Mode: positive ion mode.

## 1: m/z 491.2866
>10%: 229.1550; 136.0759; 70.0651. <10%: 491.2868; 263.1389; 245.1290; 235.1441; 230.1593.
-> [M+H]+ of C25H38N4O6; a weak lead is tyrosyl-l-valyl-l-prolyl-l-leucine, CC(C)CC(NC(=O)C1CCCN1C(=O)C(NC(=O)C(N)Cc1ccc(O)cc1)C(C)C)C(=O)O or something close to it. Confidence 0.52. RT = 4.8 min.
Structure candidates for C25H38N4O6 [M+H]+, most likely first: tyrosyl-l-valyl-l-prolyl-l-leucine, CC(C)CC(NC(=O)C1CCCN1C(=O)C(NC(=O)C(N)Cc1ccc(O)cc1)C(C)C)C(=O)O, p=40%; CCC(C)C(NC(=O)C1CCCN1C(=O)C(NC(=O)C(N)Cc1ccc(O)cc1)C(C)C)C(=O)O (in silico), p=4%; something else, p=56%
Assigned peaks: 491.2868: C25H39N4O6+ (precursor); 263.1389: C14H19N2O3+; 235.1441: C13H19N2O2+; 229.1550: C11H21N2O3+; 136.0759: C8H10NO+; 70.0651: C4H8N+

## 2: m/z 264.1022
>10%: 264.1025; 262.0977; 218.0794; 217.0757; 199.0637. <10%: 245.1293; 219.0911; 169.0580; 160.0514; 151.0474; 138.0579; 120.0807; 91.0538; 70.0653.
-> Fragments with one fitting formula: 91.0538 C7H7+, 70.0653 C4H8N+. RT = 4.6 min

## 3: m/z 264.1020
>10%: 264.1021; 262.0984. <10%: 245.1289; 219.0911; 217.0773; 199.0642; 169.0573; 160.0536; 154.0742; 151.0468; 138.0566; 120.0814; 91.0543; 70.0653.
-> Fragments with one fitting formula: 120.0814 C8H10N+, 91.0543 C7H7+, 70.0653 C4H8N+. Often a marker: 120.0814 (phenylalanine immonium), 91.0543 (benzyl or tropylium); isomers are possible. RT = 4.6 min

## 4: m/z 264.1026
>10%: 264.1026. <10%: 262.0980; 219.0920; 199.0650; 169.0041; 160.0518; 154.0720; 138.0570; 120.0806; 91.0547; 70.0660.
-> Ion formula probably C17H14NO2+. This scan alone may not settle the call. RT = 4.4 min

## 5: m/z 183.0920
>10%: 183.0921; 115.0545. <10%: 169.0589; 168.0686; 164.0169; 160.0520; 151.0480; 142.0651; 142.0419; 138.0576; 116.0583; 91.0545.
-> [M+H]+ of C12H10N2, probably Harman, Cc1nccc2c1[nH]c1ccccc12. Likely class: Harmala alkaloids. This scan alone may not settle the call. Confidence 0.82. RT = 4.1 min.
Structure candidates for C12H10N2 [M+H]+, most likely first: Harman, Cc1nccc2c1[nH]c1ccccc12, p=82%; something else, p=18%
Assigned peaks: 183.0921: C12H11N2+ (precursor); 168.0686: C11H8N2+•; 142.0651: C10H8N+; 115.0545: C9H7+; 91.0545: C7H7+

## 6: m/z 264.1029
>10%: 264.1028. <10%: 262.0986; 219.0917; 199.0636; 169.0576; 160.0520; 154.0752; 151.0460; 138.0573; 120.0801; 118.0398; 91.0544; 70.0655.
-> Ion formula probably C17H14NO2+. This scan alone may not settle the call. RT = 4.3 min

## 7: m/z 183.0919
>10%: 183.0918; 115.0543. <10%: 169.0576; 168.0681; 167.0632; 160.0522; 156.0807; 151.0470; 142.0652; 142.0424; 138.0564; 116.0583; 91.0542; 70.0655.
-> [M+H]+ of C12H10N2, probably Harman, Cc1nccc2c1[nH]c1ccccc12. Confidence 0.88. RT = 4.3 min.
Structure candidates for C12H10N2 [M+H]+, most likely first: Harman, Cc1nccc2c1[nH]c1ccccc12, p=88%; something else, p=12%
Assigned peaks: 183.0918: C12H11N2+ (precursor); 168.0681: C11H8N2+•; 156.0807: C11H10N+; 142.0652: C10H8N+; 115.0543: C9H7+; 91.0542: C7H7+

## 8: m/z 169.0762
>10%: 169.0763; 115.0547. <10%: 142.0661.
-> [M+H]+ of C11H8N2; best candidate, uncertain: Norharman, c1ccc2c(c1)[nH]c1cnccc12. Likely class: Indoles and derivatives. Confidence 0.54. RT = 3.8 min.
Structure candidates for C11H8N2 [M+H]+, most likely first: Norharman, c1ccc2c(c1)[nH]c1cnccc12, p=54%; 5-Carboline, c1ccc2c(c1)[nH]c1ccncc12, p=4%; something else, p=42%
Assigned peaks: 169.0763: C11H9N2+ (precursor); 142.0661: C10H8N+; 115.0547: C9H7+

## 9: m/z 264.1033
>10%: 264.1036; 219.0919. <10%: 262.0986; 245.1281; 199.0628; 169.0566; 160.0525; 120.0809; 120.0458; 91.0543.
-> Ion formula probably C17H14NO2+. This scan alone may not settle the call. RT = 4.3 min

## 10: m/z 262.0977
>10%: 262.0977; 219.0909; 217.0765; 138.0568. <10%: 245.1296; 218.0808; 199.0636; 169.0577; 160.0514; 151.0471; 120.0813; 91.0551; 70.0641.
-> Ion C16H12N3O+, likely [M+H]+ of C16H11N3O; structure open. Confidence 0.90. RT = 4.5 min.
Structure candidates for C16H11N3O [M+H]+, most likely first: 10H-indolo[3,2-b]quinoline-11-carboxamide, NC(=O)c1c2ccccc2nc2c1[nH]c1ccccc12, p=49%; 5-cyanobenzo[b][1]benzazepine-11-carboxamide, N#CC1=Cc2ccccc2N(C(N)=O)c2ccccc21, p=3%; something else, p=48%
Assigned peaks: 262.0977: C16H12N3O+ (precursor); 219.0909: C15H11N2+; 217.0765: C15H9N2+; 160.0514: C8H6N3O+; 91.0551: C7H7+

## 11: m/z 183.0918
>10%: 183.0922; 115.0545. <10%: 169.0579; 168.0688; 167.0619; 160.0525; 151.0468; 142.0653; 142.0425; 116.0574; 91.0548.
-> [M+H]+ of C12H10N2, probably Harman, Cc1nccc2c1[nH]c1ccccc12. Likely class: Harmala alkaloids. Confidence 0.89. RT = 4.0 min.
Structure candidates for C12H10N2 [M+H]+, most likely first: Harman, Cc1nccc2c1[nH]c1ccccc12, p=89%; something else, p=11%
Assigned peaks: 183.0922: C12H11N2+ (precursor); 168.0688: C11H8N2+•; 142.0653: C10H8N+; 115.0545: C9H7+; 91.0548: C7H7+

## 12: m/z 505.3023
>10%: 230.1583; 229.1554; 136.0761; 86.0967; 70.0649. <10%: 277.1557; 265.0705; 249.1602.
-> [M+H]+ of C26H40N4O6; a weak lead is CCC(C)C(NC(=O)C1CCCN1C(=O)C(NC(=O)C(N)Cc1ccc(O)cc1)C(C)CC)C(=O)O or something close to it. Confidence 0.53. RT = 5.3 min.
Assigned peaks: 249.1602: C14H21N2O2+; 229.1554: C11H21N2O3+; 136.0761: C8H10NO+; 86.0967: C5H12N+; 70.0649: C4H8N+

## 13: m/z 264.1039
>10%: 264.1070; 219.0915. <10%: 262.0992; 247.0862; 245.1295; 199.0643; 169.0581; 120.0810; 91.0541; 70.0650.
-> Fragments with one fitting formula: 120.0810 C8H10N+, 91.0541 C7H7+, 70.0650 C4H8N+. Often a marker: 120.0810 (phenylalanine immonium), 91.0541 (benzyl or tropylium), 70.0650 (proline immonium); isomers are possible. RT = 4.0 min

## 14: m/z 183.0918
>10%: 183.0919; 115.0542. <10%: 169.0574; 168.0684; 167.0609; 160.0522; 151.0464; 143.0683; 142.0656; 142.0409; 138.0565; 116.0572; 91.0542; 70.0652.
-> [M+H]+ of C12H10N2, probably Harman, Cc1nccc2c1[nH]c1ccccc12. Likely class: Harmala alkaloids. Confidence 0.86. RT = 4.1 min.
Structure candidates for C12H10N2 [M+H]+, most likely first: Harman, Cc1nccc2c1[nH]c1ccccc12, p=86%; something else, p=14%
Assigned peaks: 183.0919: C12H11N2+ (precursor); 168.0684: C11H8N2+•; 167.0609: C11H7N2+; 142.0656: C10H8N+; 115.0542: C9H7+; 91.0542: C7H7+

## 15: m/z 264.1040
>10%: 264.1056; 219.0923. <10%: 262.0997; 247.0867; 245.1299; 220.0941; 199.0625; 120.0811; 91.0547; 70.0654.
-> Fragments with one fitting formula: 120.0811 C8H10N+, 91.0547 C7H7+, 70.0654 C4H8N+. Often a marker: 120.0811 (phenylalanine immonium), 91.0547 (benzyl or tropylium), 70.0654 (proline immonium); isomers are possible. RT = 4.1 min

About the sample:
Species: Burkholderia
Acquired on: impact
Extract: ethyl acetate
Treatment: untreated control
Time: 48 h
Medium: LB
Project: Burkholderia trimethoprim LB
MassIVE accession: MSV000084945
